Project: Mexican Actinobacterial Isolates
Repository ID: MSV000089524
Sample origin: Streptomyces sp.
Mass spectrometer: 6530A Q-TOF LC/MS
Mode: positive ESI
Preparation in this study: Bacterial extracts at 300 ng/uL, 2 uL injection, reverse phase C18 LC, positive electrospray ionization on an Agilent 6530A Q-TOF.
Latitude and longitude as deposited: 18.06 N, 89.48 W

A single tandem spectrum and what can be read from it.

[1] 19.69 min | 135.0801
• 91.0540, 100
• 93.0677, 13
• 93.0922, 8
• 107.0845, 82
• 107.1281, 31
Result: Ion C9H11O+, likely [M+H]+ of C9H10O; structure open.
Ranked candidates for C9H10O [M+H]+: 2-but-1-en-3-yn-2-ylpent-2-enal, C#CC(=C)C(C=O)=CCC: 0.07 | Cinnamic alcohol, OCC=Cc1ccccc1: 0.05 | nona-4,8-dien-6-ynal, C=CC#CC=CCCC=O: 0.04 | 3,4-Dimethylbenzaldehyde, Cc1ccc(C=O)cc1C: 0.03 | something else: 0.81
Peak formulas, by exact mass: 91.0540 = C7H7+ (C2H4O lost) | 107.0845 = C8H11+ (CO lost)
